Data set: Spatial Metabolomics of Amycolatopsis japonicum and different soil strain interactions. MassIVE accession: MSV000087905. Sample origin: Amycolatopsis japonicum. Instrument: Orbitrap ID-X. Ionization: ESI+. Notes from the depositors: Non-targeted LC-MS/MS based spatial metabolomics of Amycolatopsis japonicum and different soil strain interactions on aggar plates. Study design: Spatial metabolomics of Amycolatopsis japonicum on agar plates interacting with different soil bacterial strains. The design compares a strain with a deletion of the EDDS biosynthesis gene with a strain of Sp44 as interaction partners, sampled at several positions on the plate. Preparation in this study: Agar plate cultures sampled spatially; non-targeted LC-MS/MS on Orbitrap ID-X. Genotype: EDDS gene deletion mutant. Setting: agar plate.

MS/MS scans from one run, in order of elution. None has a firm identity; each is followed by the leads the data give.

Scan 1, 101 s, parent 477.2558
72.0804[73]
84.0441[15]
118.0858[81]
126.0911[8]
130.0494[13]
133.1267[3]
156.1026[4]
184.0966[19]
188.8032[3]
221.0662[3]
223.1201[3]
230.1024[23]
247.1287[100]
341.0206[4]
Low-mass fragments fit 130.0494 C5H8NO3+, 126.0911 C7H12NO+, 118.0858 C5H12NO2+, 84.0441 C4H6NO+, 72.0804 C4H10N+. Candidate ion formulas, none certain: C20H37N4O9+ (score 0.33, explains 87%). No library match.

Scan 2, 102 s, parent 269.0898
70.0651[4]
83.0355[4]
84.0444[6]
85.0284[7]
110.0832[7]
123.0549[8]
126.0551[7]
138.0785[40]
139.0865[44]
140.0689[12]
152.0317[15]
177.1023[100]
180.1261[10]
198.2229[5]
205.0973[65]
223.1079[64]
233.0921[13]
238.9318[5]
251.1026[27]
Tentative composition C10H18KN2O4+. Another ion of the same compound would help confirm this.

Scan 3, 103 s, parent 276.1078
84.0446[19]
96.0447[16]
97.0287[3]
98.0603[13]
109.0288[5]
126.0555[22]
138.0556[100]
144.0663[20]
The ion is C11H18NO7+. Likely class: Organooxygen compounds. Estimated probability 1.00.
Assigned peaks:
  84.0446 = C4H6NO+
  96.0447 = C5H6NO+
  98.0603 = C5H8NO+
  109.0288 = C6H5O2+
  126.0555 = C6H8NO2+
  138.0556 = C7H8NO2+
Candidates, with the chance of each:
  N-Acetylmuramic Acid, CC(=O)NC1C(O)OC(CO)C(O)C1OC(C)C(=O)O as [M+H-H2O]+, p=0.34
  CC(O)=NC1C2OCC(O2)C(O)C1OC(C)C(=O)O as [M+H]+, p=0.30
  none of these, p=0.36

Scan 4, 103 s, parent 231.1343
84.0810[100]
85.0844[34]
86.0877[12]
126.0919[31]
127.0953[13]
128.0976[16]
Likely N,N'-Diacetyl-lysine, CC(=O)NCCCCC(NC(C)=O)C(=O)O (C10H18N2O4, [M+H]+). Estimated probability 0.75.
Assigned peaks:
  84.0810 = C5H10N+
  126.0919 = C7H12NO+
Candidates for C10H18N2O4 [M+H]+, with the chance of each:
  N,N'-Diacetyl-lysine, CC(=O)NCCCCC(NC(C)=O)C(=O)O, p=0.75
  none of these, p=0.25

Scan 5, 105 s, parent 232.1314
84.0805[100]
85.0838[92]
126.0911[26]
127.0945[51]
Low-mass fragments fit 126.0911 C7H12NO+, 84.0805 C5H10N+. Commonly read as 84.0805 (lysine or pipecolate immonium), though other structures fit. No confident formula. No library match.

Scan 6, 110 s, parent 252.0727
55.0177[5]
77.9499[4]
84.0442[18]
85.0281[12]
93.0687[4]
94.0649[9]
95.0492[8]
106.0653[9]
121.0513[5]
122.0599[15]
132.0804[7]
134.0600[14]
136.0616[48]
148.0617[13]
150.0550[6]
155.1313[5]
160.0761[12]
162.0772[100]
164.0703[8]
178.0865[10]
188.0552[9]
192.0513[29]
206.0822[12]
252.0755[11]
Tentatively 2-(9H-purin-6-ylamino)butanedioic acid, O=C(O)CC(Nc1ncnc2[nH]cnc12)C(=O)O (C9H9N5O4, [M+H]+). Likely class: Carboxylic acids and derivatives. Estimated probability 0.63.
Assigned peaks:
  55.0177 = C3H3O+
  84.0442 = C4H6NO+
  85.0281 = C4H5O2+
  94.0649 = C6H8N+
  95.0492 = C6H7O+
  106.0653 = C7H8N+
  121.0513 = C5H5N4+
  122.0599 = C7H8NO+
  136.0616 = C5H6N5+
  148.0617 = C6H6N5+
  162.0772 = C7H8N5+
  192.0513 = C7H6N5O2+
Candidates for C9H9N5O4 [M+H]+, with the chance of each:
  2-(9H-purin-6-ylamino)butanedioic acid, O=C(O)CC(Nc1ncnc2[nH]cnc12)C(=O)O, p=0.63
  O=C(O)CC(N=c1ncnc2[nH][nH]cc1-2)C(=O)O (in silico), p=0.04
  none of these, p=0.33

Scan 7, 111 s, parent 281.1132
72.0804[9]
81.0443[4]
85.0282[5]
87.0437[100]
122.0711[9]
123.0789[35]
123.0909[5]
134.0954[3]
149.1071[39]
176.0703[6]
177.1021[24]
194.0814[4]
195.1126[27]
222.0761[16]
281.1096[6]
Tentative composition C13H17N2O5+. Another ion of the same compound would help confirm this. Estimated probability 0.67.
Assigned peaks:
  72.0804 = C4H10N+
  81.0443 = C4H5N2+
  85.0282 = C4H5O2+
  87.0437 = C4H7O2+
  123.0909 = C7H11N2+
  149.1071 = C9H13N2+
  176.0703 = C10H10NO2+
  177.1021 = C10H13N2O+
  195.1126 = C10H15N2O2+
  222.0761 = C11H12NO4+
  281.1096 = precursor

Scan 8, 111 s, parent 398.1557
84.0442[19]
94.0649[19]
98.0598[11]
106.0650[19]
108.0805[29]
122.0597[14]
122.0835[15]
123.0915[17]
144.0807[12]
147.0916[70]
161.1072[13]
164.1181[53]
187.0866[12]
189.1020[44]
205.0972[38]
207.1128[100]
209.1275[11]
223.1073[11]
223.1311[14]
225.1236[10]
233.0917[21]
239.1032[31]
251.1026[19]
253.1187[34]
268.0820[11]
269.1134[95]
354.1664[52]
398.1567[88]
Ion C17H24N3O8+, likely [M+H]+ of C17H23N3O8; structure open. A better scan would help confirm this. Estimated probability 0.72.
Assigned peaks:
  84.0442 = C4H6NO+
  94.0649 = C6H8N+
  98.0598 = C5H8NO+
  106.0650 = C7H8N+
  108.0805 = C7H10N+
  122.0597 = C7H8NO+
  122.0835 = C7H10N2+•
  123.0915 = C7H11N2+
  144.0807 = C10H10N+
  147.0916 = C9H11N2+
  161.1072 = C10H13N2+
  164.1181 = C9H14N3+
  187.0866 = C11H11N2O+
  189.1020 = C11H13N2O+
  205.0972 = C11H13N2O2+
  207.1128 = C11H15N2O2+
  209.1275 = C11H17N2O2+
  223.1073 = C11H15N2O3+
  223.1311 = C11H17N3O2+•
  225.1236 = C11H17N2O3+
  233.0917 = C12H13N2O3+
  251.1026 = C12H15N2O4+
  253.1187 = C12H17N2O4+
  268.0820 = C12H14NO6+
  269.1134 = C12H17N2O5+
  354.1664 = C16H24N3O6+
  398.1567 = precursor

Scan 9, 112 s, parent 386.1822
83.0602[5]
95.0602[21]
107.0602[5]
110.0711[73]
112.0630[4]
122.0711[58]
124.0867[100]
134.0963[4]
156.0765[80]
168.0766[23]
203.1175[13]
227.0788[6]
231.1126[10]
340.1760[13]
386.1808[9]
Tentative composition C19H24N5O4+. Estimated probability 0.83.
Assigned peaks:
  83.0602 = C4H7N2+
  95.0602 = C5H7N2+
  107.0602 = C6H7N2+
  110.0711 = C5H8N3+
  122.0711 = C6H8N3+
  124.0867 = C6H10N3+
  156.0765 = C6H10N3O2+
  168.0766 = C7H10N3O2+
  203.1175 = C12H15N2O+
  231.1126 = C13H15N2O2+
  340.1760 = C18H22N5O2+
  386.1808 = precursor

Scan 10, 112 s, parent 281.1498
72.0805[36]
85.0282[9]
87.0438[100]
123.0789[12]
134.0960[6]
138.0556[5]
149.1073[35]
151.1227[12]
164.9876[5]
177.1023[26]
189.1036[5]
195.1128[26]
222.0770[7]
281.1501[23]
[M+H]+ of C14H20N2O4; a weak lead is Val-Tyr, CC(C)C(N)C(=O)NC(Cc1ccc(O)cc1)C(=O)O or something close to it. Likely class: Carboxylic acids and derivatives. A better scan would help confirm this. Estimated probability 0.51.
Assigned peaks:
  72.0805 = C4H10N+
  85.0282 = C4H5O2+
  87.0438 = C4H7O2+
  134.0960 = C9H12N+
  138.0556 = C7H8NO2+
  149.1073 = C9H13N2+
  151.1227 = C9H15N2+
  177.1023 = C10H13N2O+
  195.1128 = C10H15N2O2+
  281.1501 = precursor
Candidates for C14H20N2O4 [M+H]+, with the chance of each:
  Val-Tyr, CC(C)C(N)C(=O)NC(Cc1ccc(O)cc1)C(=O)O, p=0.51
  CCCC(N)C(=O)NC(Cc1ccc(O)cc1)C(=O)O, p=0.03
  none of these, p=0.46

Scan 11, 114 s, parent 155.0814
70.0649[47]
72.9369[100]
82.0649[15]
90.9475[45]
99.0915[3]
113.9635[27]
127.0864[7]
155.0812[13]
Tentative composition C7H11N2O2+. Some main peaks are unassigned, so the spectrum may be mixed.

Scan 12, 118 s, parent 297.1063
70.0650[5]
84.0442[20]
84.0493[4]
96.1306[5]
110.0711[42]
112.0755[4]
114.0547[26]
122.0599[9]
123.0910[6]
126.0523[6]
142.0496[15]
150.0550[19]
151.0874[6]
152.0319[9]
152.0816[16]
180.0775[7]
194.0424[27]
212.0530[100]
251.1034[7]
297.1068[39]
Ion C11H18N2NaO6+, likely [M+Na]+ of C11H18N2O6; structure open. Likely class: Carboxylic acids and derivatives. A better scan would help confirm this. Estimated probability 0.82.
Assigned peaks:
  70.0650 = C4H8N+
  84.0442 = C4H6NO+
  114.0547 = C5H8NO2+
  122.0599 = C7H8NO+
  123.0910 = C7H11N2+
  126.0523 = C4H9NNaO2+
  142.0496 = C6H8NO3+
  150.0550 = C8H8NO2+
  152.0319 = C5H7NNaO3+
  194.0424 = C7H9NNaO4+
  212.0530 = C7H11NNaO5+
  297.1068 = precursor

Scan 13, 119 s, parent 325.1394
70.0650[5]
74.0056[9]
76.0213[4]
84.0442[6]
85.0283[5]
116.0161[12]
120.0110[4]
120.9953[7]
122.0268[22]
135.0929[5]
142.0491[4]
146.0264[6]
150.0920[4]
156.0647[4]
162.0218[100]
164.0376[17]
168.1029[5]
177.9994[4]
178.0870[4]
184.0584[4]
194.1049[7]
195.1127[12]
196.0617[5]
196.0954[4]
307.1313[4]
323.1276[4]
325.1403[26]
Tentative composition C15H21N2O6+. The call may need more than this one scan. Estimated probability 0.57.
Assigned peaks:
  70.0650 = C4H8N+
  84.0442 = C4H6NO+
  85.0283 = C4H5O2+
  195.1127 = C10H15N2O2+
  325.1403 = precursor

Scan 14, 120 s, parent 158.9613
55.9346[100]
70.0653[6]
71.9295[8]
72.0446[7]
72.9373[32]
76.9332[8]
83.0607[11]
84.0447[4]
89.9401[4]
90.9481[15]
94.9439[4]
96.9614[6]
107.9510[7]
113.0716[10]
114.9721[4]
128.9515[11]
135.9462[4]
Reads as inorganic or metal-containing ion. Estimated probability 0.80.

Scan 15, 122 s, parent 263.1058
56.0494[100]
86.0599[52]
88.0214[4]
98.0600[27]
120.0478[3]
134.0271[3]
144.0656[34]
Likely 2-acetamido-4-(2-acetamidoethylsulfanyl)butanoic acid, CC(=O)NCCSCCC(NC(C)=O)C(=O)O (C10H18N2O4S, [M+H]+). Likely class: Carboxylic acids and derivatives. Estimated probability 0.71.
Assigned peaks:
  56.0494 = C3H6N+
  86.0599 = C4H8NO+
  88.0214 = C3H6NS+
  98.0600 = C5H8NO+
  144.0656 = C6H10NO3+
Candidates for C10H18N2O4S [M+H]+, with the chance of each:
  2-acetamido-4-(2-acetamidoethylsulfanyl)butanoic acid, CC(=O)NCCSCCC(NC(C)=O)C(=O)O, p=0.71
  none of these, p=0.29

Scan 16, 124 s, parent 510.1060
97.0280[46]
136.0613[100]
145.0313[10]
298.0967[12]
Ion C16H25N5O10PS+, likely [M+H]+ of C16H24N5O10PS; structure open. Likely class: Purine nucleotides. Estimated probability 0.83.
Assigned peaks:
  97.0280 = C5H5O2+
  136.0613 = C5H6N5+
  145.0313 = C6H9O2S+
  298.0967 = C11H16N5O3S+
Candidates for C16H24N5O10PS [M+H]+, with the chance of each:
  CSCC1OC(n2cnc3c(=N)n(C4OC(COP(=O)(O)O)C(O)C4O)cnc32)C(O)C1O (in silico), p=0.11
  none of these, p=0.89

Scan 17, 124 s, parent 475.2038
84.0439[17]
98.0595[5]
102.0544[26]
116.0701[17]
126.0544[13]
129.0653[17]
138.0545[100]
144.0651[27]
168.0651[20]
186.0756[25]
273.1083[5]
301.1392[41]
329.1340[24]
The ion is C19H31N4O10+. Likely class: Carboxylic acids and derivatives. Estimated probability 0.99.
Assigned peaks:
  84.0439 = C4H6NO+
  98.0595 = C5H8NO+
  102.0544 = C4H8NO2+
  116.0701 = C5H10NO2+
  126.0544 = C6H8NO2+
  129.0653 = C5H9N2O2+
  138.0545 = C7H8NO2+
  144.0651 = C6H10NO3+
  168.0651 = C8H10NO3+
  186.0756 = C8H12NO4+
  273.1083 = C11H17N2O6+
  301.1392 = C13H21N2O6+
  329.1340 = C14H21N2O7+
Candidates, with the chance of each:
  (NAM)-Aq, CC(=O)NC1C(O)OC(CO)C(O)C1OC(C)C(=O)NC(C)C(=O)NC(CCC(=O)O)C(N)=O as [M+H-H2O]+, p=0.23
  CC(=O)NC1C2OCC(O2)C(O)C1OC(C)C(=O)NC(C)C(=O)NC(CCC(=O)O)C(N)=O as [M+H]+ (in silico), p=0.08
  CC(=O)NC(C=O)C(OC(C)C(=O)NC(C)C(=O)NC(CCC(=O)O)C(N)=O)C(O)C(O)CO as [M+H-H2O]+, p=0.03
  none of these, p=0.66

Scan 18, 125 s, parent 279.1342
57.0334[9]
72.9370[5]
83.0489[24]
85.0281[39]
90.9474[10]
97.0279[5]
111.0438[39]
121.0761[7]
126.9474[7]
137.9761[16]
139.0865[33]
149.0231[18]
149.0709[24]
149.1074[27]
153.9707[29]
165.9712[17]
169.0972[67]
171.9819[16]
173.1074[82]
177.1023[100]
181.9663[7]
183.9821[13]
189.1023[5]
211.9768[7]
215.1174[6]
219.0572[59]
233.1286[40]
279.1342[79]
Tentative composition C14H19N2O4+. Estimated probability 0.59.
Assigned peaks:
  57.0334 = C3H5O+
  83.0489 = C5H7O+
  85.0281 = C4H5O2+
  97.0279 = C5H5O2+
  111.0438 = C6H7O2+
  121.0761 = C7H9N2+
  139.0865 = C7H11N2O+
  149.0231 = C8H5O3+
  149.0709 = C8H9N2O+
  149.1074 = C9H13N2+
  169.0972 = C8H13N2O2+
  173.1074 = C11H13N2+
  177.1023 = C10H13N2O+
  189.1023 = C11H13N2O+
  215.1174 = C13H15N2O+
  233.1286 = C13H17N2O2+
  279.1342 = precursor

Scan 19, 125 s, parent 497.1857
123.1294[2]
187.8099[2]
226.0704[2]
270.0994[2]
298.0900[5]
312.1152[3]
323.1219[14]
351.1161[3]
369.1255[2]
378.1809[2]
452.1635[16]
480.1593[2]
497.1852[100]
Ion C19H30N4NaO10+, likely [M+Na]+ of C19H30N4O10; structure open. Likely class: Carboxylic acids and derivatives. Another ion of the same compound would help confirm this. Estimated probability 0.83.
Assigned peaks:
  226.0704 = C10H12NO5+
  298.0900 = C11H17NNaO7+
  312.1152 = C11H19N3NaO6+
  323.1219 = C13H20N2NaO6+
  351.1161 = C14H20N2NaO7+
  452.1635 = C18H27N3NaO9+
  480.1593 = C19H27N3NaO10+
  497.1852 = precursor
